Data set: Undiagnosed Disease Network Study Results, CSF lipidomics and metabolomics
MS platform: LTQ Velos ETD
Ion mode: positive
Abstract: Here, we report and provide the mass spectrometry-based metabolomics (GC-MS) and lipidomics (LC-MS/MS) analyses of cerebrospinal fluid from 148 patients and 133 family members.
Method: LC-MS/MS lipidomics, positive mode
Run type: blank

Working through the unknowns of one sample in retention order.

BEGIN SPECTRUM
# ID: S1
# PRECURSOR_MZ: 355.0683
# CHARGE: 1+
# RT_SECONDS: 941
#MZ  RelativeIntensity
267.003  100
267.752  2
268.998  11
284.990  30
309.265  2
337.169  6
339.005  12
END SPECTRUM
Likely siloxane background ion. This scan alone may not settle the call.

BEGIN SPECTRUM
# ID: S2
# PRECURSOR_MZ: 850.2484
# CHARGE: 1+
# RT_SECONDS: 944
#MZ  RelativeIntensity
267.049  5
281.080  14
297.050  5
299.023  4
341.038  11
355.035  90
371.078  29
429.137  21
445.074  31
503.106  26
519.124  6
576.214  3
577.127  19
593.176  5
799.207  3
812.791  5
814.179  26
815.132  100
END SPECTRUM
Likely siloxane background ion. This scan alone may not settle the call.

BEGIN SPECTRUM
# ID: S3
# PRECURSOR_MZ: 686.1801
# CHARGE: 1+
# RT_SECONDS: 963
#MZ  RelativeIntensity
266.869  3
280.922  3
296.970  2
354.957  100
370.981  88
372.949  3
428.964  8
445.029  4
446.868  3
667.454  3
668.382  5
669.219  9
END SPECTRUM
Likely siloxane background ion. This scan alone may not settle the call.

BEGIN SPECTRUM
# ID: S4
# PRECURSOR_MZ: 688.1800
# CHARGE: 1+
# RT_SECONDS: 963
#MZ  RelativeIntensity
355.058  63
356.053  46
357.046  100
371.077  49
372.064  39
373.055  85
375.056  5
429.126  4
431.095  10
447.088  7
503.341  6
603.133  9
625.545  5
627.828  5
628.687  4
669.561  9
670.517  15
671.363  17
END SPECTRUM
Likely siloxane background ion. This scan alone may not settle the call.

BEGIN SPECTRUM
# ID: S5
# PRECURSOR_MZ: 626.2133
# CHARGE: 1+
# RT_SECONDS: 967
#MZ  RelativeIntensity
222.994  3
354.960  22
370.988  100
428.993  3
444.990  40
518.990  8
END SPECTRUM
Likely siloxane background ion. This scan alone may not settle the call.

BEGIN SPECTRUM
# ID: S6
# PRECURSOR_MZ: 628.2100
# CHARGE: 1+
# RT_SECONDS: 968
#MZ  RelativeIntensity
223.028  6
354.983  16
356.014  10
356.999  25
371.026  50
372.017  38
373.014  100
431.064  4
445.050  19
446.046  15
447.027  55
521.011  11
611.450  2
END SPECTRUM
Likely siloxane background ion. This scan alone may not settle the call.

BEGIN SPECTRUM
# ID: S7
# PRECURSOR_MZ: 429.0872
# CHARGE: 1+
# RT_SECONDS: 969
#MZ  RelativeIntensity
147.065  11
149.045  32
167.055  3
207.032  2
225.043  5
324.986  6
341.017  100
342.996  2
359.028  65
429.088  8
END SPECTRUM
Likely siloxane background ion.

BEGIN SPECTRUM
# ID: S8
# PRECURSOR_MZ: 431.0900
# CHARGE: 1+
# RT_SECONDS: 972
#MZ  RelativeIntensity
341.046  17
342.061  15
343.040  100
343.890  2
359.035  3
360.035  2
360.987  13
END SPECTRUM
Likely inorganic or metal-containing ion. This scan alone may not settle the call.

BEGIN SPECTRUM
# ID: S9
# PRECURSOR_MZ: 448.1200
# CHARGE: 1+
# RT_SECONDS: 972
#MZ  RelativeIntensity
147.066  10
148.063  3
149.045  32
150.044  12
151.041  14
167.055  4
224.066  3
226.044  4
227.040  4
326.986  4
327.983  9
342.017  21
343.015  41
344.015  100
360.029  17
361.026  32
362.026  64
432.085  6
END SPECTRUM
Tentative formulas, best first: C16H22N3O12+ 0.09. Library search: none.

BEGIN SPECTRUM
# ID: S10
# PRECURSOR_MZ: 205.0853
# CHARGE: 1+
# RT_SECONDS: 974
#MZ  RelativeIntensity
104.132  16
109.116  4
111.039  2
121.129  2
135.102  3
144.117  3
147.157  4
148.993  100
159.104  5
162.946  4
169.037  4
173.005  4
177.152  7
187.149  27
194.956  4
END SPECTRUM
Ion formula probably C12H13O3+. This scan alone may not settle the call. Some main peaks are unassigned, so the spectrum may be mixed.

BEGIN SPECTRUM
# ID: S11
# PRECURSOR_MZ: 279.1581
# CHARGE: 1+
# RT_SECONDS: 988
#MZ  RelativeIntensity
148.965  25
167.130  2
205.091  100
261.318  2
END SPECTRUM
Ion formula probably C16H23O4+. This scan alone may not settle the call. Some main peaks are unassigned, so the spectrum may be mixed.

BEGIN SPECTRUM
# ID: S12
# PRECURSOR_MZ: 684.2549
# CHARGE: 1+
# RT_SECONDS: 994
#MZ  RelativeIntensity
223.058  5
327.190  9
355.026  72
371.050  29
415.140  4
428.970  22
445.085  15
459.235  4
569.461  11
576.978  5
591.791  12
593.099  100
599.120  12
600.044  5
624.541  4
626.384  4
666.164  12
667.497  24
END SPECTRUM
Ion formula probably C24H46NO21+. This scan alone may not settle the call. Some main peaks are unassigned, so the spectrum may be mixed.

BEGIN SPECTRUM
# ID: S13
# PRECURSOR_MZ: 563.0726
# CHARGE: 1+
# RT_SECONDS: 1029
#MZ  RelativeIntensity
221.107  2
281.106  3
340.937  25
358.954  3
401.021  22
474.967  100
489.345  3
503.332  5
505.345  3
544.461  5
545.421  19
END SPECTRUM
Likely inorganic or metal-containing ion. This scan alone may not settle the call.

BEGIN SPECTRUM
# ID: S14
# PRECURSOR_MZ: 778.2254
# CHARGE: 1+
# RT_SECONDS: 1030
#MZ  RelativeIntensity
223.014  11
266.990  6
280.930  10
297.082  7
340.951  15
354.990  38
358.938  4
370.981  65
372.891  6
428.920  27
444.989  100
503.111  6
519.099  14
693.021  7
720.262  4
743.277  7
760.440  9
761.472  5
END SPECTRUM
Likely siloxane background ion. This scan alone may not settle the call.

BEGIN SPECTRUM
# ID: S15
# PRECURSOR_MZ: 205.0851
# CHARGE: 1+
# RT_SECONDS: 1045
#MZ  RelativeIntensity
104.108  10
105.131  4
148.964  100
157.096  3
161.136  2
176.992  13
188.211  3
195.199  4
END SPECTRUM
Ion formula probably C12H13O3+. This scan alone may not settle the call. Some main peaks are unassigned, so the spectrum may be mixed.

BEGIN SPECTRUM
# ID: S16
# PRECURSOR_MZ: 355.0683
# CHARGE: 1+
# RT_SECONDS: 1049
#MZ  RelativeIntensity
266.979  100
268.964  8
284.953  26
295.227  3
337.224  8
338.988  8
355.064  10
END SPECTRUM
Likely siloxane background ion. This scan alone may not settle the call.

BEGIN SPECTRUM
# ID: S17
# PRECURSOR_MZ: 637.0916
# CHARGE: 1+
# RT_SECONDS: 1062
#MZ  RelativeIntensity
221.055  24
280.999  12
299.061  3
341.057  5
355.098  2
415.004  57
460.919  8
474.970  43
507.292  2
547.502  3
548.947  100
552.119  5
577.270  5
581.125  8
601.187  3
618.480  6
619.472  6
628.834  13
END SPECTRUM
Likely siloxane background ion. This scan alone may not settle the call.

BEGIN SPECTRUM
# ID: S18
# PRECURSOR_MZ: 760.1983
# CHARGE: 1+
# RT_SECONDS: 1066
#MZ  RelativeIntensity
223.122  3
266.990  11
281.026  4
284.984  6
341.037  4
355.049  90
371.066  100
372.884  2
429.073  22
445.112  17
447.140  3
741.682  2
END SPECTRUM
Likely siloxane background ion. This scan alone may not settle the call.

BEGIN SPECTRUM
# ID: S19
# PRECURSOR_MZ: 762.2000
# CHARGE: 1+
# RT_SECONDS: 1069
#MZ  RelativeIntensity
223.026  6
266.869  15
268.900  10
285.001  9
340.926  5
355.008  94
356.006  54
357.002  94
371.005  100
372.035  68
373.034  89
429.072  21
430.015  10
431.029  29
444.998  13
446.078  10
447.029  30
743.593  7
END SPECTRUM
Likely siloxane background ion. This scan alone may not settle the call.

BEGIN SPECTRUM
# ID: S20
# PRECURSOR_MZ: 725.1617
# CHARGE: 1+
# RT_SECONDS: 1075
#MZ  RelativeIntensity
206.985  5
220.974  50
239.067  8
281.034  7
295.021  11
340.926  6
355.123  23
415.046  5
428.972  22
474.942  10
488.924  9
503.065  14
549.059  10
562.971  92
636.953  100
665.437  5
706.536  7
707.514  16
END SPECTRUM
Likely siloxane background ion. This scan alone may not settle the call.

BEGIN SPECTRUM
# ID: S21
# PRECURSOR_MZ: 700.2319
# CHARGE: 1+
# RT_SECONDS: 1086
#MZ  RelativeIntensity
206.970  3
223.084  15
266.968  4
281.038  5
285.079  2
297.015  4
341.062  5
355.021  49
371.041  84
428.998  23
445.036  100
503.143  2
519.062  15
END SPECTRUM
Likely siloxane background ion. This scan alone may not settle the call.

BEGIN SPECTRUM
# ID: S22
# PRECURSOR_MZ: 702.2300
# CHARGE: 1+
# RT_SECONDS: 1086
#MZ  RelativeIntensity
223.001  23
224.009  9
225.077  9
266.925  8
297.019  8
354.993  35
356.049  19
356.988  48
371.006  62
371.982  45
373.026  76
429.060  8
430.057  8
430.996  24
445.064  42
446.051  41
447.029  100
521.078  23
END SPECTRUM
Likely siloxane background ion. This scan alone may not settle the call.

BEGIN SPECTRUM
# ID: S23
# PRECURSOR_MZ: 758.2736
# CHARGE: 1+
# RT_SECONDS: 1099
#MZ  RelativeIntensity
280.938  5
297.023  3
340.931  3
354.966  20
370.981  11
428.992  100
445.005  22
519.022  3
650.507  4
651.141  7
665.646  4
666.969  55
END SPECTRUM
Likely siloxane background ion. This scan alone may not settle the call.

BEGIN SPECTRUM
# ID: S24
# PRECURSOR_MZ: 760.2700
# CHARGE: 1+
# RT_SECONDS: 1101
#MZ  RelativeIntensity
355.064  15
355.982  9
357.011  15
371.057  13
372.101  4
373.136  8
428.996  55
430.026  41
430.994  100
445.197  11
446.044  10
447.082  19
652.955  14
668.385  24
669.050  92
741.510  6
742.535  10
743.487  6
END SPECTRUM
Likely siloxane background ion. This scan alone may not settle the call.

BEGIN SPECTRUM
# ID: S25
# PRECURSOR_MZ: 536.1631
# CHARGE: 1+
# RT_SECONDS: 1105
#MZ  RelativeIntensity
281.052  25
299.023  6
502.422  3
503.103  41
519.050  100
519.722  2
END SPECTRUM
Likely siloxane background ion. This scan alone may not settle the call.
